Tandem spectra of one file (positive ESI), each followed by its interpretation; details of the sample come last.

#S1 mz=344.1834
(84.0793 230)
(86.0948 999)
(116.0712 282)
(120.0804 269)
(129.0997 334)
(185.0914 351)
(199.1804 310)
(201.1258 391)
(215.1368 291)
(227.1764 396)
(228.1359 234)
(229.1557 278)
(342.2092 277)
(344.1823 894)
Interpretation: Tentative composition C15H26N3O6+. A better scan would help confirm this. Confidence 0.81. It comes off at 126 s.
Assigned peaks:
  116.0712 C5H10NO2+
  120.0804 C8H10N+
  185.0914 C8H13N2O3+
  199.1804 C11H23N2O+
  201.1258 C12H15N3+•
  227.1764 C12H23N2O2+
  229.1557 C11H21N2O3+
  344.1823 C15H26N3O6+ precursor

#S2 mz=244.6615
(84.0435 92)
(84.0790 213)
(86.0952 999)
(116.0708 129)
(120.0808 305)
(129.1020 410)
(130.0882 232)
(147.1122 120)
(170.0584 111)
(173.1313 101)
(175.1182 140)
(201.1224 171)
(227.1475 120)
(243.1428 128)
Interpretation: No formula scored well. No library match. It comes off at 122 s.

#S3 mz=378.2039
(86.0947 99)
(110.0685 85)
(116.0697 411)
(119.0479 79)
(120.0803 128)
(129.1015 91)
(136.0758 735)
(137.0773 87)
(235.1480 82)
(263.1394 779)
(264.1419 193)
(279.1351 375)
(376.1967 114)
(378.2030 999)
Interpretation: [M+H]+ of C19H27N3O5; a weak lead is Val-Tyr-Pro, CC(C)C(N)C(=O)NC(Cc1ccc(O)cc1)C(=O)N1CCCC1C(=O)O or something close to it. Class: Carboxylic acids and derivatives. Confidence 0.50. It comes off at 122 s.
Possible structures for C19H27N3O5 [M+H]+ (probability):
  Val-Tyr-Pro, CC(C)C(N)C(=O)NC(Cc1ccc(O)cc1)C(=O)N1CCCC1C(=O)O, p=0.13
  Tyr-Val-Pro, CC(C)C(NC(=O)C(N)Cc1ccc(O)cc1)C(=O)N1CCCC1C(=O)O, p=0.04
  none of these, p=0.83
Assigned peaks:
  116.0697 C5H10NO2+
  119.0479 C6H5N3+•
  120.0803 C8H10N+
  129.1015 C6H13N2O+
  136.0758 C8H10NO+
  235.1480 C18H19+
  263.1394 C14H19N2O3+
  279.1351 C14H19N2O4+ loss of C5H9NO
  378.2030 C19H28N3O5+ precursor

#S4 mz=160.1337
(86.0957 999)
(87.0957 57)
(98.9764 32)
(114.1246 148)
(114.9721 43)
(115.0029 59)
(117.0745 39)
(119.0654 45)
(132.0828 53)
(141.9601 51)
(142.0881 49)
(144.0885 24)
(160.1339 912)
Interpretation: Composition C8H18NO2+; not identified further. A better scan would help confirm this. Confidence 0.98. It comes off at 136 s.
Assigned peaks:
  86.0957 C5H12N+ loss of C3H6O2
  160.1339 C8H18NO2+ precursor

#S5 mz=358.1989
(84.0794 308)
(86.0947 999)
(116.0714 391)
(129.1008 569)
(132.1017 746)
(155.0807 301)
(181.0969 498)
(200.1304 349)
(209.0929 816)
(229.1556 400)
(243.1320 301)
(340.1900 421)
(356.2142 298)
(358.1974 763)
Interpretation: Likely formula C16H27N3O6 ([M+H]+, ion C16H28N3O6+). It comes off at 119 s.

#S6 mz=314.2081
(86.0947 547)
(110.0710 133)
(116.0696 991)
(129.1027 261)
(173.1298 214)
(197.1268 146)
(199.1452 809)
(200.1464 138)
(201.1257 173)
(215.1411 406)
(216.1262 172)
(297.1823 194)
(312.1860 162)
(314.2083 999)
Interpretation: Likely formula C15H27N3O4 ([M+H]+, ion C15H28N3O4+). A better scan would help confirm this. Confidence 0.91. It comes off at 126 s.
Assigned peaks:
  110.0710 C5H8N3+
  129.1027 C6H13N2O+
  199.1452 C10H19N2O2+
  201.1257 C12H15N3+•
  215.1411 C13H17N3+•
  216.1262 C13H16N2O+•
  297.1823 C15H25N2O4+ loss of NH3
  314.2083 C15H28N3O4+ precursor

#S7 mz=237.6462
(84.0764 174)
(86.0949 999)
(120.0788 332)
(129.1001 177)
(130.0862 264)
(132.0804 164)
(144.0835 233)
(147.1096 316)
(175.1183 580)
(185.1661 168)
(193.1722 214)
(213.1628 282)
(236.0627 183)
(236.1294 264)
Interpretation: No formula scored well. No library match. It comes off at 128 s.

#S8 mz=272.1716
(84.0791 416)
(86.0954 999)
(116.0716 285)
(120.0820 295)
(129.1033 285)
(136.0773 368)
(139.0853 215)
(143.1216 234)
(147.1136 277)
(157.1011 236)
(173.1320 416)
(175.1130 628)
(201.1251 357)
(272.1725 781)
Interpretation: Tentative composition C11H22N5O3+. A better scan would help confirm this. It comes off at 117 s.

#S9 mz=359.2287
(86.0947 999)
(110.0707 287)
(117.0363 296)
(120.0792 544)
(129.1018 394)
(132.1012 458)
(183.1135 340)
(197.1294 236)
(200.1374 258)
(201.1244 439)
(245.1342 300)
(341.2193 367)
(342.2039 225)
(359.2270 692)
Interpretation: Composition C16H31N4O5+; not identified further. A better scan would help confirm this. It comes off at 132 s.

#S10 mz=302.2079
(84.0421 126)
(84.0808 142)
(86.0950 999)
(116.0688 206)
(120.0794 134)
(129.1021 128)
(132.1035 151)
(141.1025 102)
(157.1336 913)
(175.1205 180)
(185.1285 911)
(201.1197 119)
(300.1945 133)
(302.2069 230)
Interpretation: Likely formula C14H27N3O4 ([M+H]+, ion C14H28N3O4+). A better scan would help confirm this. Confidence 0.93. It comes off at 131 s.
Possible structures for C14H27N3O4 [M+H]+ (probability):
  Ala-Leu-Val, CC(C)CC(NC(=O)C(C)N)C(=O)NC(C(=O)O)C(C)C, p=0.16
  Ala-Ile-Val, CCC(C)C(NC(=O)C(C)N)C(=O)NC(C(=O)O)C(C)C, p=0.08
  Ala-Val-Leu, CC(C)CC(NC(=O)C(NC(=O)C(C)N)C(C)C)C(=O)O, p=0.03
  none of these, p=0.73
Assigned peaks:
  84.0808 C5H10N+
  129.1021 C6H13N2O+
  141.1025 C7H13N2O+
  157.1336 C8H17N2O+
  185.1285 C9H17N2O2+
  302.2069 C14H28N3O4+ precursor

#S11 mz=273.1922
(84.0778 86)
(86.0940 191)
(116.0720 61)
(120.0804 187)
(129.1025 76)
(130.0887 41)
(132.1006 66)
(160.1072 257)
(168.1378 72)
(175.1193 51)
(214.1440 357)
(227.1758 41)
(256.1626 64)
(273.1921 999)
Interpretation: Likely formula C12H24N4O3 ([M+H]+, ion C12H25N4O3+). A better scan would help confirm this. Confidence 0.87. It comes off at 134 s.
Possible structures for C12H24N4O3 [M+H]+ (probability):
  CCC(C)C(NC(=O)CCCCNC(=N)N)C(=O)O (in silico), p=0.10
  CC(C)CC(NC(=O)CCCCNC(=N)N)C(=O)O (in silico), p=0.06
  none of these, p=0.84
Assigned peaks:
  120.0804 C8H10N+
  129.1025 C6H13N2O+
  160.1072 C6H14N3O2+
  168.1378 C10H18NO+
  175.1193 C6H15N4O2+ loss of C6H10O
  214.1440 C11H20NO3+ loss of CH5N3
  273.1921 C12H25N4O3+ precursor

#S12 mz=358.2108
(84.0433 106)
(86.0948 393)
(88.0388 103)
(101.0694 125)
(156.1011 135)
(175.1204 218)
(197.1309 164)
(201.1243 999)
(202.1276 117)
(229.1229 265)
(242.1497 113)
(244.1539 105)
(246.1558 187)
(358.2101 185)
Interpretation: Fragments with one fitting formula: 88.0388 C3H6NO2+. No formula scored well. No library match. It comes off at 135 s.

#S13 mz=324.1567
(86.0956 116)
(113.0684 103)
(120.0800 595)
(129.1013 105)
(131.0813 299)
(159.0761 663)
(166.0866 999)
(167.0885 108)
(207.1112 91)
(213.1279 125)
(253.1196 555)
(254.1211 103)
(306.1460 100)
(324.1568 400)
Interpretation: Likely Ala-Ser-Phe, CC(N)C(=O)NC(CO)C(=O)NC(Cc1ccccc1)C(=O)O or a close isomer (C15H21N3O5, [M+H]+). Confidence 0.74. It comes off at 119 s.
Possible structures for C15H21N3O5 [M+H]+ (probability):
  Ala-Ser-Phe, CC(N)C(=O)NC(CO)C(=O)NC(Cc1ccccc1)C(=O)O, p=0.74
  none of these, p=0.26
Assigned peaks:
  86.0956 C5H12N+
  120.0800 C8H10N+
  129.1013 C6H13N2O+
  131.0813 C5H11N2O2+
  159.0761 C6H11N2O3+
  166.0866 C9H12NO2+
  253.1196 C12H17N2O4+ loss of C3H5NO
  306.1460 C15H20N3O4+ loss of H2O
  324.1568 C15H22N3O5+ precursor

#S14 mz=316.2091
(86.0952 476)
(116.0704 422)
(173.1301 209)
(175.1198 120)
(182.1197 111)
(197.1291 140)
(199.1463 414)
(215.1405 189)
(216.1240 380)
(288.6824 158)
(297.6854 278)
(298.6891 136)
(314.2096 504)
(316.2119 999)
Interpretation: Fragments with one fitting formula: 116.0704 C5H10NO2+. No formula scored well. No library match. It comes off at 123 s.

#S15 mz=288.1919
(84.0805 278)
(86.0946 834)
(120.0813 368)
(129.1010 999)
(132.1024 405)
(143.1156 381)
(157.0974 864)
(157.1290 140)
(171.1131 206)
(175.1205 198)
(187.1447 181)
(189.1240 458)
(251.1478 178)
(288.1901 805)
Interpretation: Likely formula C13H25N3O4 ([M+H]+, ion C13H26N3O4+). A better scan would help confirm this. Confidence 0.74. It comes off at 137 s.
Possible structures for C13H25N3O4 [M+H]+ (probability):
  Gly-Ile-Val, CCC(C)C(NC(=O)CN)C(=O)NC(C(=O)O)C(C)C, p=0.12
  Val-Gly-Ile, CCC(C)C(NC(=O)CNC(=O)C(N)C(C)C)C(=O)O, p=0.07
  Gly-Val-Ile, CCC(C)C(NC(=O)C(NC(=O)CN)C(C)C)C(=O)O, p=0.04
  Ile-Gly-Val, CCC(C)C(N)C(=O)NCC(=O)NC(C(=O)O)C(C)C, p=0.03
  Val-Gly-Leu, CC(C)CC(NC(=O)CNC(=O)C(N)C(C)C)C(=O)O, p=0.03
  none of these, p=0.71
Assigned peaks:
  84.0805 C5H10N+
  120.0813 C8H10N+
  132.1024 C6H14NO2+
  157.0974 C7H13N2O2+
  171.1131 C8H15N2O2+
  187.1447 C9H19N2O2+
  189.1240 C8H17N2O3+ loss of C5H9NO
  288.1901 C13H26N3O4+ precursor

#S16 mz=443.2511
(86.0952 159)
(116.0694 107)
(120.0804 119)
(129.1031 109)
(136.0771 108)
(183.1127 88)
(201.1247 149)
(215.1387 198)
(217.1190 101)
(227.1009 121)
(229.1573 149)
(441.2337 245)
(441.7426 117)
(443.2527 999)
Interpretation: Likely formula C20H34N4O7 ([M+H]+, ion C20H35N4O7+). A better scan would help confirm this. Confidence 0.74. It comes off at 123 s.
Assigned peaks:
  120.0804 C8H10N+
  129.1031 C6H13N2O+
  183.1127 C9H15N2O2+
  215.1387 C10H19N2O3+
  217.1190 C9H17N2O4+
  229.1573 C14H19N3+•
  443.2527 C20H35N4O7+ precursor

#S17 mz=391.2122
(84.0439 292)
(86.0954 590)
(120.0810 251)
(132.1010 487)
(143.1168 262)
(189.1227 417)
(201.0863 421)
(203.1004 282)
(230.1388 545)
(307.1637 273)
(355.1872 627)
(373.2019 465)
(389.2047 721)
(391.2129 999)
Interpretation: Losses from the precursor: H2O to 373.2019. Fragments with one fitting formula: 120.0810 C8H10N+, 84.0439 C4H6NO+. No formula scored well. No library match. It comes off at 118 s.

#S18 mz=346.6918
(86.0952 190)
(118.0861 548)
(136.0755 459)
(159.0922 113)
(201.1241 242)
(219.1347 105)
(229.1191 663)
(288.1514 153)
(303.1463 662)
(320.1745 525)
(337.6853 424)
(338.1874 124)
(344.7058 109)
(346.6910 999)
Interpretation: Fragments with one fitting formula: 118.0861 C5H12NO2+. No formula scored well. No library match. It comes off at 121 s.

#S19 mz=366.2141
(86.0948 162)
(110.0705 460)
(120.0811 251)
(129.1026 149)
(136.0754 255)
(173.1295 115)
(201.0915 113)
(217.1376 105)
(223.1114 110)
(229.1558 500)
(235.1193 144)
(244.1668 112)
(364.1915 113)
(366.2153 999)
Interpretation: Tentative composition C17H28N5O4+. A better scan would help confirm this. Confidence 0.71. It comes off at 120 s.
Possible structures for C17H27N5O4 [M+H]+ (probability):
  CCC(C)C(NC(=O)C1CCCN1C(=O)C(N)Cc1cnc[nH]1)C(=O)O, p=0.09
  CC(C)CC(NC(=O)C1CCCN1C(=O)C(N)Cc1cnc[nH]1)C(=O)O, p=0.06
  CC(C)CC(NC(=O)C(N)Cc1cnc[nH]1)C(=O)N1CCCC1C(=O)O, p=0.04
  CCC(C)C(NC(=O)C(N)Cc1cnc[nH]1)C(=O)N1CCCC1C(=O)O, p=0.04
  none of these, p=0.77
Assigned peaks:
  110.0705 C5H8N3+
  120.0811 C8H10N+
  129.1026 C6H13N2O+
  136.0754 C8H10NO+
  201.0915 C13H13O2+
  229.1558 C11H21N2O3+
  235.1193 C11H15N4O2+
  366.2153 C17H28N5O4+ precursor

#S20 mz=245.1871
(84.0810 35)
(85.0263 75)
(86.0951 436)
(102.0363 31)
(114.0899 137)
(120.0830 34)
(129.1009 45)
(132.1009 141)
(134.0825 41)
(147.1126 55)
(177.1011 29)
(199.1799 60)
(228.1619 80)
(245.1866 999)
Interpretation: Composition C12H25N2O3+; not identified further. A better scan would help confirm this. It comes off at 129 s.

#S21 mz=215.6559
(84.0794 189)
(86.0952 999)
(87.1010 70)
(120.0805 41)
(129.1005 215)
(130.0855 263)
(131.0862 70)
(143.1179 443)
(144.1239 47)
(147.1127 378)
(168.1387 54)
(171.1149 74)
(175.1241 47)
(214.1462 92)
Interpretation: No formula scored well. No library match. It comes off at 122 s.

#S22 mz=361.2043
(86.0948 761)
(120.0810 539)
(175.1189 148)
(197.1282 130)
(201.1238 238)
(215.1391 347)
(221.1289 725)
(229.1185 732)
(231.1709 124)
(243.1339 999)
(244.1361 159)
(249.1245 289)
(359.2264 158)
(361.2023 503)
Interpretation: Fragments with one fitting formula: 120.0810 C8H10N+. No formula scored well. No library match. It comes off at 140 s.

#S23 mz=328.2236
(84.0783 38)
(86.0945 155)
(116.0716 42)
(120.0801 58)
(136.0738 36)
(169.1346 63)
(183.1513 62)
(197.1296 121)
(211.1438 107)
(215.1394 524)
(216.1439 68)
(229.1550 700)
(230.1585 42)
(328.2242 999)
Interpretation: [M+H]+ of C16H29N3O4; a weak lead is Ile-Pro-Val, CCC(C)C(N)C(=O)N1CCCC1C(=O)NC(C(=O)O)C(C)C or something close to it. Confidence 0.51. It comes off at 137 s.
Possible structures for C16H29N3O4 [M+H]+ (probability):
  CCC(C)C(NC(=O)C1CCCN1C(=O)C(N)C(C)C)C(=O)O, p=0.24
  Diprotin B, CC(C)CC(NC(=O)C1CCCN1C(=O)C(N)C(C)C)C(=O)O, p=0.17
  Ile-Pro-Val, CCC(C)C(N)C(=O)N1CCCC1C(=O)NC(C(=O)O)C(C)C, p=0.07
  none of these, p=0.52
Assigned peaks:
  116.0716 C5H10NO2+
  120.0801 C8H10N+
  197.1296 C10H17N2O2+
  211.1438 C11H19N2O2+
  215.1394 C10H19N2O3+
  229.1550 C11H21N2O3+ loss of C5H9NO
  328.2242 C16H30N3O4+ precursor

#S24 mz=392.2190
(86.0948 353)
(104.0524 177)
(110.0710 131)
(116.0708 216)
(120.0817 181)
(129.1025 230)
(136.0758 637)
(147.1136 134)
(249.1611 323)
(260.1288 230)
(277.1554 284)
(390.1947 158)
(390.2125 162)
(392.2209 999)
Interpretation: Fragments with one fitting formula: 136.0758 C8H10NO+, 129.1025 C6H13N2O+, 120.0817 C8H10N+, 116.0708 C5H10NO2+, 110.0710 C5H8N3+. No formula scored well. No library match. It comes off at 128 s.

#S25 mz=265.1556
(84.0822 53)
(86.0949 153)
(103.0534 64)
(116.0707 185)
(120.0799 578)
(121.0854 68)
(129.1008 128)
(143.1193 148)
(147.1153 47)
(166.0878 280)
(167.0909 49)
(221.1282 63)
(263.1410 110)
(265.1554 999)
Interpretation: Likely formula C14H20N2O3 ([M+H]+, ion C14H21N2O3+). Class: Carboxylic acids and derivatives. Confidence 0.88. It comes off at 132 s.
Possible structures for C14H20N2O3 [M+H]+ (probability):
  2-(5-aminopentanoylamino)-3-phenylpropanoic acid, NCCCCC(=O)NC(Cc1ccccc1)C(=O)O, p=0.21
  Phenamide, CC(C)(N)CC(=O)NC(Cc1ccccc1)C(=O)O, p=0.03
  none of these, p=0.76
Assigned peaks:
  103.0534 C8H7+
  116.0707 C5H10NO2+
  120.0799 C8H10N+
  221.1282 C12H17N2O2+ loss of C2H4O
  265.1554 C14H21N2O3+ precursor

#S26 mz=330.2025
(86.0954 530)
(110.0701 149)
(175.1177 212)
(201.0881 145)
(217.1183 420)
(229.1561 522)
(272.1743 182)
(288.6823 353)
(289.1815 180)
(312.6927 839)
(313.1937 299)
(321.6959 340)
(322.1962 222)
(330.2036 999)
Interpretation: Tentative composition C15H28N3O5+. A better scan would help confirm this. It comes off at 119 s.

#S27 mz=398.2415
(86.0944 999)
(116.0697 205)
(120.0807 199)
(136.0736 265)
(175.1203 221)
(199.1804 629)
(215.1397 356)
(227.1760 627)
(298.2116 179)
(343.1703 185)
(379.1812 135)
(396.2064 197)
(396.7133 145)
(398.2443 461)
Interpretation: Fragments with one fitting formula: 120.0807 C8H10N+, 116.0697 C5H10NO2+. No formula scored well. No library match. It comes off at 133 s.

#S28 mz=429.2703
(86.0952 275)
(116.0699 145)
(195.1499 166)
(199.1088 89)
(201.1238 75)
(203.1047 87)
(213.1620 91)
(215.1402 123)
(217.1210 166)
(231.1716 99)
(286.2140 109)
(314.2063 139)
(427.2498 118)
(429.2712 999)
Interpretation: Likely formula C20H36N4O6 ([M+H]+, ion C20H37N4O6+). Class: Polypeptides. A better scan would help confirm this. Confidence 0.89. It comes off at 137 s.
Assigned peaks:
  116.0699 C5H10NO2+
  195.1499 C11H19N2O+
  199.1088 C9H15N2O3+
  201.1238 C9H17N2O3+
  203.1047 C11H13N3O+•
  215.1402 C10H19N2O3+
  217.1210 C12H15N3O+•
  231.1716 C11H23N2O3+
  314.2063 C15H28N3O4+
  429.2712 C20H37N4O6+ precursor

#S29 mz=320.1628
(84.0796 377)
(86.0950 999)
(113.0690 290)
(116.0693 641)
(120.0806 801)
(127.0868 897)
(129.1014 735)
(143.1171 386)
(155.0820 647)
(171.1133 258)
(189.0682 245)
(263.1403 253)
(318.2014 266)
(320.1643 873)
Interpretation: Fragments with one fitting formula: 127.0868 C6H11N2O+, 120.0806 C8H10N+. No formula scored well. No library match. It comes off at 138 s.

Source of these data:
Sample origin: Mus musculus
Mass spectrometer: maXis
Extract: ethanol-water (9:1)
Strain: C57Bl/6
Health: obese no IgA
Material: feces
Time: 11 months
Antibiotics: none
Method: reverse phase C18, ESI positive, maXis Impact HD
Treatment: high-fat diet
Genotype: Iga knockout
Dataset: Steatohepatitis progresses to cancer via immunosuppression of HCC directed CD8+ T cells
